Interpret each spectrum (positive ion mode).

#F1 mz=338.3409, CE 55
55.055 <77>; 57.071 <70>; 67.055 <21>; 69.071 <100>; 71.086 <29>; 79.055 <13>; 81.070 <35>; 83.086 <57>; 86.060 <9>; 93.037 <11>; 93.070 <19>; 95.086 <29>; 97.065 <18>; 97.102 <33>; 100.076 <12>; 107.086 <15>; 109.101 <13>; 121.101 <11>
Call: Tentatively the lipid FA 22:1 amide (C22H43NO, [M+H]+). Retention 744 s.
Annotated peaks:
  121.101 C9H13+
  109.101 C8H13+
  107.086 C8H11+
  100.076 C5H10NO+
  97.102 C7H13+
  97.065 C6H9O+
  95.086 C7H11+
  93.070 C7H9+
  86.060 C4H8NO+
  83.086 C6H11+
  81.070 C6H9+
  79.055 C6H7+
  71.086 C5H11+
  69.071 C5H9+
  67.055 C5H7+
  57.071 C4H9+
  55.055 C4H7+

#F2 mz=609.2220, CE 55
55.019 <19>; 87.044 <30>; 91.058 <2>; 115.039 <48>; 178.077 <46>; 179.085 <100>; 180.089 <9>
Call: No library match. No formula scored well. Low-mass fragments fit 115.039 C5H7O3+, 87.044 C4H7O2+. Retention 738 s.

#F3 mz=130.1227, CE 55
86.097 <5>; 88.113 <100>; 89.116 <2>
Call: C7H16NO+; most likely C7H15NO as [M+H]+. No structure assigned. Likely class: Carboxylic acids and derivatives. The spectrum may be mixed. Retention 923 s.
Chance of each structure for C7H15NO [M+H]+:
  N-pentylacetamide, CCCCCNC(C)=O (11%)
  N-(3-Methylbutyl)acetamide, CC(=O)NCCC(C)C (6%)
  not listed (83%)
Annotated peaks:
  88.113 C5H14N+
  86.097 C5H12N+

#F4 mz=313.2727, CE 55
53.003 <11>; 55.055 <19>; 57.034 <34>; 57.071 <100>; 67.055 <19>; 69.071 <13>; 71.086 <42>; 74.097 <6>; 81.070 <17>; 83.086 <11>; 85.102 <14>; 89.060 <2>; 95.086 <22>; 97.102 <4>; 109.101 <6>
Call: Tentatively the lipid MG 16:0 (C19H38O4, [M+H-H2O]+). Retention 816 s.
Annotated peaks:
  109.101 C8H13+
  97.102 C7H13+
  95.086 C7H11+
  85.102 C6H13+
  83.086 C6H11+
  81.070 C6H9+
  71.086 C5H11+
  69.071 C5H9+
  67.055 C5H7+
  57.071 C4H9+
  57.034 C3H5O+
  55.055 C4H7+
  53.003 C3HO+

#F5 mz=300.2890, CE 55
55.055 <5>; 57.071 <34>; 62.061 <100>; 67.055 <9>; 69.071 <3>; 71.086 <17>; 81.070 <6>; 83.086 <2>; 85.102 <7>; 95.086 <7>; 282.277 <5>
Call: Likely Palmitoylethanolamide, CCCCCCCCCCCCCCCC(=O)NCCO or a close isomer (C18H37NO2, [M+H]+). Likely class: Organonitrogen compounds. Retention 737 s.
Chance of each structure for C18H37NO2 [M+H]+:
  Palmitoylethanolamide, CCCCCCCCCCCCCCCC(=O)NCCO (87%)
  not listed (13%)
Annotated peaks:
  95.086 C7H11+
  85.102 C6H13+
  81.070 C6H9+
  71.086 C5H11+
  67.055 C5H7+
  62.061 C2H8NO+
  57.071 C4H9+
  55.055 C4H7+

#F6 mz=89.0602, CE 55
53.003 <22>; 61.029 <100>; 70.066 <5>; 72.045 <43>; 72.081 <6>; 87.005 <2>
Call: C4H9O2+; most likely C4H8O2 as [M+H]+. No structure assigned. The spectrum may be mixed. Retention 951 s.
Chance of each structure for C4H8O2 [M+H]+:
  Ethyl acetate, CCOC(C)=O (23%)
  4-Hydroxy-2-butanone, CC(=O)CCO (6%)
  Acetoin, CC(=O)C(C)O (4%)
  not listed (67%)
Annotated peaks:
  61.029 C2H5O2+

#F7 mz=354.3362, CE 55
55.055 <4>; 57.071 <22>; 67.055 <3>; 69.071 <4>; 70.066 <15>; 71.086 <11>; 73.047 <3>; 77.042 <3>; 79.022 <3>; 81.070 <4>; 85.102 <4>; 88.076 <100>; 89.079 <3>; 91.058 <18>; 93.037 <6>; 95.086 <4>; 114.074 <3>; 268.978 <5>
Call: C22H44NO2+; most likely C22H43NO2 as [M+H]+. No structure assigned. Retention 826 s.
Chance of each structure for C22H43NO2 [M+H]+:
  1-morpholin-4-yloctadecan-1-one, CCCCCCCCCCCCCCCCCC(=O)N1CCOCC1 (26%)
  not listed (74%)
Annotated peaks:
  95.086 C7H11+
  88.076 C4H10NO+
  85.102 C6H13+
  71.086 C5H11+
  70.066 C4H8N+
  57.071 C4H9+

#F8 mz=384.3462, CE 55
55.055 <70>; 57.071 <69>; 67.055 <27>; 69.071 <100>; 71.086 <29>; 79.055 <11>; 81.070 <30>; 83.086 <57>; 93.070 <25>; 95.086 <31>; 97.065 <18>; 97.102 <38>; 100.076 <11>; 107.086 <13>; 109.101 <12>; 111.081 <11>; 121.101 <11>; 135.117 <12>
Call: C23H46NO3+; most likely C23H45NO3 as [M+H]+. No structure assigned. Retention 875 s.
Annotated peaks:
  135.117 C10H15+
  121.101 C9H13+
  111.081 C7H11O+
  109.101 C8H13+
  107.086 C8H11+
  100.076 C5H10NO+
  97.102 C7H13+
  97.065 C6H9O+
  95.086 C7H11+
  93.070 C7H9+
  83.086 C6H11+
  81.070 C6H9+
  79.055 C6H7+
  71.086 C5H11+
  69.071 C5H9+
  67.055 C5H7+
  57.071 C4H9+
  55.055 C4H7+

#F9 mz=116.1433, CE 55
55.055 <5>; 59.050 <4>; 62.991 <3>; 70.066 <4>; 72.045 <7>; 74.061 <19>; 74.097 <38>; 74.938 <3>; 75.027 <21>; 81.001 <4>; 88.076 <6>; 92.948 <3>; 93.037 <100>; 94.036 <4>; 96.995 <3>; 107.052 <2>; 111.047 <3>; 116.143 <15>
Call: C7H18N+; most likely C7H17N as [M+H]+. No structure assigned. Some main peaks are unassigned, so the spectrum may be mixed. The spectrum may be mixed. Retention 702 s.

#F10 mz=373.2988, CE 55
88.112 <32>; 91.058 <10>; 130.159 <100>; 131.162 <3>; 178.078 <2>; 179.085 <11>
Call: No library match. No formula scored well. Low-mass fragments fit 130.159 C8H20N+, 88.112 C5H14N+. Retention 887 s.

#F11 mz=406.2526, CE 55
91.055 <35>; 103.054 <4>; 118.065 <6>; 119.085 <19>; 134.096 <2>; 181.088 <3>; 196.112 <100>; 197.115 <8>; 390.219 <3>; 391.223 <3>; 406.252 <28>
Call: [M+H]+ of C30H31N, probably diAMS, CC(C)(c1ccccc1)c1ccc(Nc2ccc(C(C)(C)c3ccccc3)cc2)cc1. Likely class: Benzene and substituted derivatives. Retention 885 s.
Chance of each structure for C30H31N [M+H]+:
  diAMS, CC(C)(c1ccccc1)c1ccc(Nc2ccc(C(C)(C)c3ccccc3)cc2)cc1 (83%)
  not listed (17%)
Annotated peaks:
  406.252 C30H32N+ precursor
  196.112 C14H14N+
  119.085 C9H11+ (piece *C(C)(C)c1ccccc1)
  118.065 C8H8N+
  103.054 C8H7+
  91.055 C7H7+

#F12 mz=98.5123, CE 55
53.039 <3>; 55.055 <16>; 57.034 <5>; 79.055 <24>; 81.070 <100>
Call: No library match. No formula scored well. Retention 944 s.

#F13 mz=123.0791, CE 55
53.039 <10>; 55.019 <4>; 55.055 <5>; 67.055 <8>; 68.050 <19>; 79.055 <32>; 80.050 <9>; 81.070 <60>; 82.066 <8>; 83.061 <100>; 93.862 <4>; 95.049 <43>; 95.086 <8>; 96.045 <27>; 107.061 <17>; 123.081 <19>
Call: Tentative composition C8H11O+. Retention 876 s.

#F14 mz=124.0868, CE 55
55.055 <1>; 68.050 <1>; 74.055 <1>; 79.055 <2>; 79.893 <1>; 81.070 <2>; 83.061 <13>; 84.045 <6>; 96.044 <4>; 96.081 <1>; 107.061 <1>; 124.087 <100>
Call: Composition C6H10N3+; not identified further. Retention 855 s.

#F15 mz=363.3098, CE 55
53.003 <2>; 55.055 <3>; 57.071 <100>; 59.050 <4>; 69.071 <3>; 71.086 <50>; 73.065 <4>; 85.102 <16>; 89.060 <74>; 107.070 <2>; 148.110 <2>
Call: Likely 3,6,9,12-Tetraoxatetracosan-1-ol, CCCCCCCCCCCCOCCOCCOCCOCCO or a close isomer (C20H42O5, [M+H]+). Likely class: Organooxygen compounds. Retention 735 s.
Chance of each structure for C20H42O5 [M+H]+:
  3,6,9,12-Tetraoxatetracosan-1-ol, CCCCCCCCCCCCOCCOCCOCCOCCO (87%)
  not listed (13%)
Annotated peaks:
  85.102 C6H13+
  71.086 C5H11+
  57.071 C4H9+

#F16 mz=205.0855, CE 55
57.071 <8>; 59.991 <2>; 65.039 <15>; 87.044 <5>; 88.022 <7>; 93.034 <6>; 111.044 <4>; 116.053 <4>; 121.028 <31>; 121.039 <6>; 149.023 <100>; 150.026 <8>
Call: Likely Monobutyl phthalate, CCCCOC(=O)c1ccccc1C(=O)O or a close isomer (C12H14O4, [M+H-H2O]+). Likely class: Benzene and substituted derivatives. Retention 747 s.
Chance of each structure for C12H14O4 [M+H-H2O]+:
  Monobutyl phthalate, CCCCOC(=O)c1ccccc1C(=O)O (45%)
  not listed (55%)
Annotated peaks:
  149.023 C8H5O3+
  121.028 C7H5O2+
  93.034 C6H5O+
  87.044 C4H7O2+
  65.039 C5H5+
  57.071 C4H9+

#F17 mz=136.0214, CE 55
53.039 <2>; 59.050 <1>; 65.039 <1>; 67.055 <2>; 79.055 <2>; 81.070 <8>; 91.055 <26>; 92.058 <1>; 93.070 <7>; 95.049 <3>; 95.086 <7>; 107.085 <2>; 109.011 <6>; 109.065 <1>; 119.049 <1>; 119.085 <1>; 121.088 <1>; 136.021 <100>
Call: Tentative composition C7H6NS+. Retention 743 s.

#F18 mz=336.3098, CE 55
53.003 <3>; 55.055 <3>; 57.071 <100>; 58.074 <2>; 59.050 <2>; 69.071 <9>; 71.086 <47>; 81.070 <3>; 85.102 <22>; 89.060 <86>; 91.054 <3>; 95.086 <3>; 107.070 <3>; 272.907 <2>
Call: Likely Triethylene Glycol Monododecyl Ether, CCCCCCCCCCCCOCCOCCOCCO or a close isomer (C18H38O4, [M+NH4]+). Likely class: Organooxygen compounds. Retention 735 s.
Chance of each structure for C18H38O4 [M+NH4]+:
  Triethylene Glycol Monododecyl Ether, CCCCCCCCCCCCOCCOCCOCCO (73%)
  not listed (27%)
Annotated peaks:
  85.102 C6H13+
  71.086 C5H11+
  69.071 C5H9+
  57.071 C4H9+

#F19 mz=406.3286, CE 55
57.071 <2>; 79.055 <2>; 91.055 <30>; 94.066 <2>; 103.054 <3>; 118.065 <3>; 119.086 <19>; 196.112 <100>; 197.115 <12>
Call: Tentative composition C23H45NNaO3+. This ion alone may not settle the call. Retention 880 s.

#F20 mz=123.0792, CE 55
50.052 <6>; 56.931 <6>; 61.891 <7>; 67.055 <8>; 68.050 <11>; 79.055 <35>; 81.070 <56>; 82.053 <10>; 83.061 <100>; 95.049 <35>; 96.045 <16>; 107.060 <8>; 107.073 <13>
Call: Tentative composition C8H11O+. Retention 916 s.

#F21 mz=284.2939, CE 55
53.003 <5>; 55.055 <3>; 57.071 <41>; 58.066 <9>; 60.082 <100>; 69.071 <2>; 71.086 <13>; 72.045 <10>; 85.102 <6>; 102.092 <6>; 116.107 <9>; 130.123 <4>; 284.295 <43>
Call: C18H38NO+; most likely C18H37NO as [M+H]+. No structure assigned. A better scan would help confirm this. Retention 945 s.
Chance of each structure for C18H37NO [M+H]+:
  N-octadecylidenehydroxylamine, CCCCCCCCCCCCCCCCCC=NO (16%)
  not listed (84%)
Annotated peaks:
  284.295 C18H38NO+ precursor
  116.107 C6H14NO+
  102.092 C5H12NO+
  85.102 C6H13+
  72.045 C3H6NO+
  71.086 C5H11+
  60.082 C3H10N+
  58.066 C3H8N+
  57.071 C4H9+

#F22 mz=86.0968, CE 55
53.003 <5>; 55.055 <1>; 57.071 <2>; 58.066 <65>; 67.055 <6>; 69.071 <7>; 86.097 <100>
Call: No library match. No formula scored well. Precursor loses NH3 to 69.071, C2H4 to 58.066. Retention 816 s.

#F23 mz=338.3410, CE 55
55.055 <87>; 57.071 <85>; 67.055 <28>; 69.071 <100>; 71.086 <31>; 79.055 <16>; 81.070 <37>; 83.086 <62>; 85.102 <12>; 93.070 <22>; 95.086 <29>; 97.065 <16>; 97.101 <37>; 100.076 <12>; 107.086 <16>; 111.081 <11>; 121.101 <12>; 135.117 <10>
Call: Tentatively the lipid FA 22:1 amide (C22H43NO, [M+H]+). Retention 801 s.
Annotated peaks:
  135.117 C10H15+
  121.101 C9H13+
  111.081 C7H11O+
  107.086 C8H11+
  100.076 C5H10NO+
  97.101 C7H13+
  97.065 C6H9O+
  95.086 C7H11+
  93.070 C7H9+
  85.102 C6H13+
  83.086 C6H11+
  81.070 C6H9+
  79.055 C6H7+
  71.086 C5H11+
  69.071 C5H9+
  67.055 C5H7+
  57.071 C4H9+
  55.055 C4H7+

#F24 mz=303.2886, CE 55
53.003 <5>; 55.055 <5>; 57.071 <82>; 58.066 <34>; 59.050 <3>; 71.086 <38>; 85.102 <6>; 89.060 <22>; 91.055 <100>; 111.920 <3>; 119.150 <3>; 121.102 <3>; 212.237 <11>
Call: Composition C18H39O3+; not identified further. Retention 859 s.

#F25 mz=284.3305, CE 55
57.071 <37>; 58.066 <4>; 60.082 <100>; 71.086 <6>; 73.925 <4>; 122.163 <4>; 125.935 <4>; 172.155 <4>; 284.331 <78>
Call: Tentatively cetrimonium, CCCCCCCCCCCCCCCC[N+](C)(C)C or a related isomer (C19H42N, [M]+). This spectrum alone may not be enough to confirm it. Retention 837 s.
Chance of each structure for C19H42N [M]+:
  cetrimonium, CCCCCCCCCCCCCCCC[N+](C)(C)C (59%)
  not listed (41%)
Annotated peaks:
  284.331 C19H42N+ precursor
  71.086 C5H11+
  60.082 C3H10N+
  58.066 C3H8N+
  57.071 C4H9+

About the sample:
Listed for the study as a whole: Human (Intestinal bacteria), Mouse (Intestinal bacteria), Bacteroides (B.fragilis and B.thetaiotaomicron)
Instrument: Thermo Q-Exactive HF
Treatment: 13C-labelled inulin tracer
Material: microbial cells
Method: Fmoc-derivatization-LC-HRMS
Time: 24 h
This injection: sample source: mouse feces
Project: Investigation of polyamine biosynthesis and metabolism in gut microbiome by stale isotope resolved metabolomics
